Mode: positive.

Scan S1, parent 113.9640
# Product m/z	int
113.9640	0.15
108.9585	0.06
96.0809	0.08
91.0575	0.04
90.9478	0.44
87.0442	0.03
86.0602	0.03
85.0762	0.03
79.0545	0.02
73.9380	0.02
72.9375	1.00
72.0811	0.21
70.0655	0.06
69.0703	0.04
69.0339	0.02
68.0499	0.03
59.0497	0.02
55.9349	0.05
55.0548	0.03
Probably not a sample metabolite as such: iron adduct ion, FeC2H4NO+. Retention 1.1 min.

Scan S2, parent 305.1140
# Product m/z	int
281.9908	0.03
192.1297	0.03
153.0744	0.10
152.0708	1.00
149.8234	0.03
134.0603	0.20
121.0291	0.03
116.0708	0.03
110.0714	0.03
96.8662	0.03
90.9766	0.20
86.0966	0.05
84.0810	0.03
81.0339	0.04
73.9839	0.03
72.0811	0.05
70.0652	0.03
Best ion formula, uncertain: C15H17N2O5+. Retention 1.2 min.
Peaks: 152.0708 = C8H10NO2+ | 134.0603 = C8H8NO+ | 86.0966 = C5H12N+ | 72.0811 = C4H10N+
Possible structures for C15H16N2O5 [M+H]+ (probability): Cc1ncc(CO)c(CNc2cc(C(=O)O)ccc2O)c1O (in silico) 10% | not listed 90%

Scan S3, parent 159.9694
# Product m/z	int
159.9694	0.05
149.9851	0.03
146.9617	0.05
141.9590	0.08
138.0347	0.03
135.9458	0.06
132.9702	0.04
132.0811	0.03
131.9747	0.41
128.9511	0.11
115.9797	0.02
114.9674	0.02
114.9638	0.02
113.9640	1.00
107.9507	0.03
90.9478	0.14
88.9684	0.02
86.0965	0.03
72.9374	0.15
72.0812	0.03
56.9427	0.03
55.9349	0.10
Reads as inorganic or metal-containing ion. Retention 1.0 min.

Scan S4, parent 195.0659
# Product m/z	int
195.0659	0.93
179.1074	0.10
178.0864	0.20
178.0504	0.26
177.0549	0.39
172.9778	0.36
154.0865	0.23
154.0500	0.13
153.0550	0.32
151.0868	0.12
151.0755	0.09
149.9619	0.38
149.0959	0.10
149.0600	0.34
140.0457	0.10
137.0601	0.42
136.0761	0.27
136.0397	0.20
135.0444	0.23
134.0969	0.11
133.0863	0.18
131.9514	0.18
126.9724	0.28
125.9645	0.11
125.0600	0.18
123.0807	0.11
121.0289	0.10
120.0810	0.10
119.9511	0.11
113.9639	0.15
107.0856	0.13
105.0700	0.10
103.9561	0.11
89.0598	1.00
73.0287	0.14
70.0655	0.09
Likely formula C10H10O4 ([M+H]+, ion C10H11O4+). Retention 1.0 min.

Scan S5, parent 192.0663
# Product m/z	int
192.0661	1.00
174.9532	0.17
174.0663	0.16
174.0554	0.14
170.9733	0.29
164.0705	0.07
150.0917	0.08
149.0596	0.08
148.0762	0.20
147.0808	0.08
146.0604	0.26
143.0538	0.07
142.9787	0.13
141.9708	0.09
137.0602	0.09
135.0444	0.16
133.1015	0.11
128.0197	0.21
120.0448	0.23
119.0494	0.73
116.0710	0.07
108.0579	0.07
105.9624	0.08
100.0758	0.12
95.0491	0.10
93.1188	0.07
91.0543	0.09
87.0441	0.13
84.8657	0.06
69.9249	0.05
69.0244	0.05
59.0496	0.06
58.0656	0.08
Likely formula C10H9NO3 ([M+H]+, ion C10H10NO3+). A better scan would help confirm this. Retention 1.0 min.
Peaks: 192.0661 = precursor | 174.0554 = C10H8NO2+ | 164.0705 = C9H10NO2+ | 149.0596 = C9H9O2+ | 148.0762 = C9H10NO+ | 146.0604 = C9H8NO+ | 137.0602 = C8H9O2+ | 135.0444 = C8H7O2+ | 120.0448 = C7H6NO+ | 119.0494 = C8H7O+ | 95.0491 = C6H7O+ | 91.0543 = C7H7+ | 87.0441 = C4H7O2+
Possible structures for C10H9NO3 [M+H]+ (probability): prop-2-ynyl 5-amino-2-hydroxybenzoate, C#CCOC(=O)c1cc(N)ccc1O 12% | 5-hydroxyindole-3-acetic acid, O=C(O)Cc1c[nH]c2ccc(O)cc12 11% | C#CCNc1cc(C(=O)O)ccc1O (in silico) 11% | not listed 66%

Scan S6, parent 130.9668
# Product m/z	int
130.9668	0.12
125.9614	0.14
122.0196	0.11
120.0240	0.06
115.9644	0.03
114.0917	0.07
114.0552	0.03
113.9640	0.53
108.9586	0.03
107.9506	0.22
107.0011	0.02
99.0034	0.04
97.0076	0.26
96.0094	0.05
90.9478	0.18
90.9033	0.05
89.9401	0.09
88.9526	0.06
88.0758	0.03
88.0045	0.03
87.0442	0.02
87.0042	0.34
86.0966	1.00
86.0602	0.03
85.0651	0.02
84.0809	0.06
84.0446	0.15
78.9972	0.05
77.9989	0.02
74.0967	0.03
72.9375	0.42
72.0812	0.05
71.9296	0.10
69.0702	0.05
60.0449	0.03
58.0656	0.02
Probably not a sample metabolite as such: iron adduct ion, FeC2H5NO2+. Retention 1.0 min.

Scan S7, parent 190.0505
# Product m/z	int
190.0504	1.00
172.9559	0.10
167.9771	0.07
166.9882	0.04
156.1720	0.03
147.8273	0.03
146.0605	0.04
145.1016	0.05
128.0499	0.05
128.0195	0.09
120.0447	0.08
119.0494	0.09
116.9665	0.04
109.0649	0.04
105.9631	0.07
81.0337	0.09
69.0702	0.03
Best ion formula, uncertain: C10H8NO3+. A better scan would help confirm this. Retention 1.2 min.

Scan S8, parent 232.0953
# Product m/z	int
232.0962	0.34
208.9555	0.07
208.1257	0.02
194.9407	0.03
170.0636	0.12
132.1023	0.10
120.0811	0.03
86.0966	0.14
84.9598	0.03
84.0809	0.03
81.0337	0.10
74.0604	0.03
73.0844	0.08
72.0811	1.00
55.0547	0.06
Low-mass fragments fit 86.0966 C5H12N+, 81.0337 C5H5O+, 72.0811 C4H10N+, 55.0547 C4H7+. No formula scored well. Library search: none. Retention 1.2 min.

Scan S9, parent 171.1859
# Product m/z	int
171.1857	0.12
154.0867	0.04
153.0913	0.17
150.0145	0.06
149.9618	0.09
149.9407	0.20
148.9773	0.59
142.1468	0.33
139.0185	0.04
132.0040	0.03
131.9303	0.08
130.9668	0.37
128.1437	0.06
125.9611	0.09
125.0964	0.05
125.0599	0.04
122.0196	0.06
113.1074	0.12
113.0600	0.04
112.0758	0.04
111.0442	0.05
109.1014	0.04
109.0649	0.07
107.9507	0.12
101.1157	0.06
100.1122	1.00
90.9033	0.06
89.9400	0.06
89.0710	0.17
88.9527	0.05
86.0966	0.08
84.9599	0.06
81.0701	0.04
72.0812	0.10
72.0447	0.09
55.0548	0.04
The ion is C10H23N2+. A better scan would help confirm this. Retention 1.1 min.

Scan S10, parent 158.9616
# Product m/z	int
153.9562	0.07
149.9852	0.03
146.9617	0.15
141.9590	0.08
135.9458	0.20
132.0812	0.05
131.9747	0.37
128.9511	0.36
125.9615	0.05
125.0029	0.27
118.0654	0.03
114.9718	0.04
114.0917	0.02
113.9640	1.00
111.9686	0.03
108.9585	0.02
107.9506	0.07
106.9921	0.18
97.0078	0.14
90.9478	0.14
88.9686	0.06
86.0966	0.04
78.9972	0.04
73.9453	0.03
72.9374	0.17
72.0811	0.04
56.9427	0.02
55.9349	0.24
Reads as inorganic or metal-containing ion. Retention 1.0 min.

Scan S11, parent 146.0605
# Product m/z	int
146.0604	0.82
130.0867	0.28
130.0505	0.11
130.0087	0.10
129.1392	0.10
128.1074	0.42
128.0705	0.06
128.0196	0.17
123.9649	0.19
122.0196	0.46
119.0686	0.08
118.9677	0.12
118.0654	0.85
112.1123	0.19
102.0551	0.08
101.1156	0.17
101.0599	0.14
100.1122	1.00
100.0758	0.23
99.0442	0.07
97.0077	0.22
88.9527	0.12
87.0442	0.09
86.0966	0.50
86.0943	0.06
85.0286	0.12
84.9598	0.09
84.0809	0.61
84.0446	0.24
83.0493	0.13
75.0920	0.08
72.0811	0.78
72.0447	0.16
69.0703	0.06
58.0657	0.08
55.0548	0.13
The ion is C9H8NO+. A better scan would help confirm this. Much of the strong signal is not assigned to this ion. Retention 1.0 min.

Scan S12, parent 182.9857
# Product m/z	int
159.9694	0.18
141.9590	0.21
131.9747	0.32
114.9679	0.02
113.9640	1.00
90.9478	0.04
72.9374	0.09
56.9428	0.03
Reads as inorganic or metal-containing ion. Retention 1.1 min.

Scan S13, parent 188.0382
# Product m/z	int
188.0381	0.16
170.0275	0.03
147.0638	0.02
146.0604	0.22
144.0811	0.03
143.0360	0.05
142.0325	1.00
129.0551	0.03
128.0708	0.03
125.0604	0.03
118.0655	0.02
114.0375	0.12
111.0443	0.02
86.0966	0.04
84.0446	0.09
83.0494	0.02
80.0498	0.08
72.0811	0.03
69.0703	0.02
Tentatively O=C(O)C1CSC2CCC(=O)N21 (C7H9NO3S, [M+H]+). Retention 1.1 min.
Peaks: 188.0381 = precursor | 142.0325 = C6H8NOS+ | 114.0375 = C5H8NS+ | 84.0446 = C4H6NO+ | 80.0498 = C5H6N+
Possible structures for C7H9NO3S [M+H]+ (probability): O=C(O)C1CSC2CCC(=O)N21 57% | not listed 43%

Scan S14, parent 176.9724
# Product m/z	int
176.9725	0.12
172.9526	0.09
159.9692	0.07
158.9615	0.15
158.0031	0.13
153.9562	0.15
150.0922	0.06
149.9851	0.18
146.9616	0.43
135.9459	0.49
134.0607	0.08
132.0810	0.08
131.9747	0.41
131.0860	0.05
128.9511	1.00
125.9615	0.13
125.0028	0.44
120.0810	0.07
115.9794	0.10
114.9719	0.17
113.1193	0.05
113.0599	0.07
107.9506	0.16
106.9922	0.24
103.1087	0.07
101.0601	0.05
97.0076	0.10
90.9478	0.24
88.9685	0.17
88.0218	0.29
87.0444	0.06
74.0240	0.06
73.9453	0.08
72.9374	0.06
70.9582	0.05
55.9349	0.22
Reads as inorganic or metal-containing ion. Retention 1.1 min.

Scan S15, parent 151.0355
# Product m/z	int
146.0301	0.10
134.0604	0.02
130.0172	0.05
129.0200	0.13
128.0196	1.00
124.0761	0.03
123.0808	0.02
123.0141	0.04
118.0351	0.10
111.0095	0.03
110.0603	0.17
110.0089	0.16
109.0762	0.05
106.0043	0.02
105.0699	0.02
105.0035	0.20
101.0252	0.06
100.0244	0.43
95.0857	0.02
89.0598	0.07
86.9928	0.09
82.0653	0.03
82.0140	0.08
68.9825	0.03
Probably not a sample metabolite as such: magnesium adduct ion, MgC5H7N2O2+. Retention 1.2 min.

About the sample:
Sample origin: Homo sapiens
MS platform: Q Exactive
Preparation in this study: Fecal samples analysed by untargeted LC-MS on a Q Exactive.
Clinical group: inflammatory bowel disease
Material: feces
Study: IBD Stool Samples Metabolomics
